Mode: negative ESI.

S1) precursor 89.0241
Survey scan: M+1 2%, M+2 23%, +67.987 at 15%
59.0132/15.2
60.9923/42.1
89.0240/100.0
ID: C3H5O3-; most likely C3H6O3 as [M-H]-. No structure assigned. This scan alone may not settle the call. RT = 11.0 min CE 40.
Peaks:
m/z 59.0132 C2H3O2- (loss of CH2O)
m/z 60.9923 CHO3- (loss of C2H4)
m/z 89.0240 precursor
Possible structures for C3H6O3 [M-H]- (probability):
3-hydroxypropionic acid, O=C(O)CCO: 14%
Lactic acid, CC(O)C(=O)O: 7%
monoethyl carbonate, CCOC(=O)O: 7%
oxetane-2,2-diol, OC1(O)CCO1: 6%
Methoxyacetic acid, COCC(=O)O: 5%
other: 61%

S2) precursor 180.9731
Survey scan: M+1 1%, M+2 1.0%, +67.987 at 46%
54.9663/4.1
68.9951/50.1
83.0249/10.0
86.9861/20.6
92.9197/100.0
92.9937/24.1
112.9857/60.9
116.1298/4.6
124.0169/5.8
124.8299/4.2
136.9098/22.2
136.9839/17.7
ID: The ion is C3HF3NaO4-. Another ion of the same compound would help confirm this. RT = 10.5 min CE 40.
Peaks:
m/z 68.9951 CF3-
m/z 86.9861 CHFNaO2- (loss of C2F2O2)
m/z 112.9857 C2F3O2- (loss of CHNaO2)
m/z 136.9839 C2HF3NaO2- (loss of CO2)

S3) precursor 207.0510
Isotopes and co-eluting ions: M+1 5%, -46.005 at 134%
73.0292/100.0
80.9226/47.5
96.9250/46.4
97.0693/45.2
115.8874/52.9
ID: The ion is C7H11O7-. Some main peaks are unassigned, so the spectrum may be mixed. RT = 10.5 min CE 40.

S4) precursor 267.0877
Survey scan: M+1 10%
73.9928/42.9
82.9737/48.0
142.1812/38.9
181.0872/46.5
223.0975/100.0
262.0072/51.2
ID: Tentative composition C13H15O6-. This scan alone may not settle the call. Some main peaks are unassigned, so the spectrum may be mixed. RT = 10.7 min CE 40.

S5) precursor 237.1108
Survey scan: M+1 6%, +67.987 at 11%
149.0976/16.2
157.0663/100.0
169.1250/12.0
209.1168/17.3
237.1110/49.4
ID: The ion is C11H18NaO4-. Another ion of the same compound would help confirm this. RT = 10.5 min CE 40.

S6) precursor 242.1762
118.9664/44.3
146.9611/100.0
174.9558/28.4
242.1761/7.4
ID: Tentative composition C13H24NO3-. The call may need more than this one scan. Some main peaks are unassigned, so the spectrum may be mixed. The spectrum may be mixed. RT = 10.6 min CE 40.

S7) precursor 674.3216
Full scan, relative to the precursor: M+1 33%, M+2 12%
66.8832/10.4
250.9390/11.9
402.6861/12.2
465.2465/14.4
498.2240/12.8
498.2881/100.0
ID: Tentative composition C32H52NO12S-. RT = 10.7 min CE 40.
Peaks:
m/z 465.2465 C29H37O3S-
Possible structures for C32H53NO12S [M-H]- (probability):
CC(CCC(=O)NCCS(=O)(=O)O)C1CCC2C3CCC4CC(OC5OC(C(=O)O)C(O)C(O)C5O)CCC4(C)C3CC(O)C12C: 34%
other: 66%

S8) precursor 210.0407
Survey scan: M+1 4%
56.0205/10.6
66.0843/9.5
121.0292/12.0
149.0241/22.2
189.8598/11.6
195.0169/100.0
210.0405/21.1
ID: C9H8NO5-; most likely C9H9NO5 as [M-H]-. No structure assigned. RT = 10.6 min CE 40.
Peaks:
m/z 121.0292 C7H5O2- (loss of C2H3NO3)
m/z 149.0241 C8H5O3- (loss of CH3NO2)
m/z 195.0169 C8H5NO5-•
m/z 210.0405 precursor

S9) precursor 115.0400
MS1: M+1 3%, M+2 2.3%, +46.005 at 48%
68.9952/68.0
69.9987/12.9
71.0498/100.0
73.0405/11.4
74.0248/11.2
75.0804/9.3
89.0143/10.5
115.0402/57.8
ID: C5H7O3-; most likely C5H8O3 as [M-H]-. No structure assigned. RT = 10.7 min CE 40.

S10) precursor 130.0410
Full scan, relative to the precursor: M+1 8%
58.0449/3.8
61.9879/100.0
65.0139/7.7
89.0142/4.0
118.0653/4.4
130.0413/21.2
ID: Tentative composition C7H4N3-. Some main peaks are unassigned, so the spectrum may be mixed. RT = 10.9 min CE 40.

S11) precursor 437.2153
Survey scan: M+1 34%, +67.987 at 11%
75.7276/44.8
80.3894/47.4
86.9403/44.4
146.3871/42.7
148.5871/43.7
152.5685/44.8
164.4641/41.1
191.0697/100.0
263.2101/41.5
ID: Tentative composition C21H34NaO8-. Another ion of the same compound would help confirm this. Some main peaks are unassigned, so the spectrum may be mixed. RT = 10.8 min CE 40.

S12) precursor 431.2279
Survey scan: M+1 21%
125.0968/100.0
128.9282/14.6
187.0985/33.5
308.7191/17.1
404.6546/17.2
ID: Tentative composition C21H35O9-. This scan alone may not settle the call. RT = 10.9 min CE 40.
Peaks:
m/z 125.0968 C8H13O-
m/z 187.0985 C9H15O4-

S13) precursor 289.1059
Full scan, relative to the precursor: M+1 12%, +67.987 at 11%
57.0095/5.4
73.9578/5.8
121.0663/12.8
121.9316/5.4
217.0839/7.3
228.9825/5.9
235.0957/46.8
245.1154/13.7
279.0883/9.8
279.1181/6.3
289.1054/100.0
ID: Tentative composition C14H18NaO5-. Another ion of the same compound would help confirm this. RT = 10.9 min CE 40.
Peaks:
m/z 121.0663 C8H9O-
m/z 217.0839 C11H14NaO3- (loss of C3H4O2)
m/z 235.0957 C11H16NaO4- (loss of C3H2O)
m/z 245.1154 C13H18NaO3- (loss of CO2)
m/z 289.1054 precursor

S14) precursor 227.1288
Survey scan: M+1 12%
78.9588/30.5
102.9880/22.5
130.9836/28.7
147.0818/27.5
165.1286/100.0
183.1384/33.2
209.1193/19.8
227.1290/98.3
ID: C12H19O4-; most likely C12H20O4 as [M-H]-. No structure assigned. Class: Fatty Acyls. RT = 10.5 min CE 40.
Peaks:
m/z 147.0818 C10H11O- (loss of C2H8O3)
m/z 165.1286 C11H17O- (loss of CH2O3)
m/z 183.1384 C11H19O2- (loss of CO2)
m/z 209.1193 C12H17O3- (loss of H2O)
m/z 227.1290 precursor

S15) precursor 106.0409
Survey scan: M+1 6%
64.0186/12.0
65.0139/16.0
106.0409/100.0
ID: C5H4N3-; most likely C5H5N3 as [M-H]-. No structure assigned. RT = 10.8 min CE 40.
Peaks:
m/z 64.0186 C4H2N- (loss of CH2N2)
m/z 65.0139 C3HN2- (loss of C2H3N)
m/z 106.0409 precursor
Possible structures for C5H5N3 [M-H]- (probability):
2-(1-aminoethylidene)propanedinitrile, CC(N)=C(C#N)C#N: 6%
CC(CC#N)=NC#N (in silico): 5%
other: 89%

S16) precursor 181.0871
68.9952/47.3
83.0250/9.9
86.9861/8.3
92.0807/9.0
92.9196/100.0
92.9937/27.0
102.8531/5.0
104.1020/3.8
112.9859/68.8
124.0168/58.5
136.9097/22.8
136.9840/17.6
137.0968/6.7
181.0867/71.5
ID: C10H13O3-; most likely C10H14O3 as [M-H]-. No structure assigned. Some main peaks are unassigned, so the spectrum may be mixed. The spectrum may be mixed. RT = 10.6 min CE 40.

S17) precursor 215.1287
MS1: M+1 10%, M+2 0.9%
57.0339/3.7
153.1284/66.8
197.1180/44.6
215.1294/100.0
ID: Tentatively Undecanedioic acid, O=C(O)CCCCCCCCCC(=O)O (C11H20O4, [M-H]-). RT = 10.4 min CE 40.
Peaks:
m/z 57.0339 C3H5O-
m/z 153.1284 C10H17O- (loss of CH2O3)
m/z 197.1180 C11H17O3- (loss of H2O)
m/z 215.1294 precursor
Possible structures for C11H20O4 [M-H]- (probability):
Undecanedioic acid, O=C(O)CCCCCCCCCC(=O)O: 60%
other: 40%

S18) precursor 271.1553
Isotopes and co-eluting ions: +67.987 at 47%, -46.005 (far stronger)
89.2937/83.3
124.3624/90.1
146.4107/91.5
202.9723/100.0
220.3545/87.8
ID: Tentative composition C14H23O5-. Another ion of the same compound would help confirm this. Some main peaks are unassigned, so the spectrum may be mixed. RT = 10.6 min CE 40.

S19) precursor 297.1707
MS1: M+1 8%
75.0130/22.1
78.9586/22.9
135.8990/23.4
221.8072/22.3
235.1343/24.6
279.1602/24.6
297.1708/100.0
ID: Tentative composition C16H25O5-. RT = 10.5 min CE 40.

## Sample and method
Species: Canis lupus familiaris
Acquired on: Thermo Q Exactive Orbitrap
Material: serum
This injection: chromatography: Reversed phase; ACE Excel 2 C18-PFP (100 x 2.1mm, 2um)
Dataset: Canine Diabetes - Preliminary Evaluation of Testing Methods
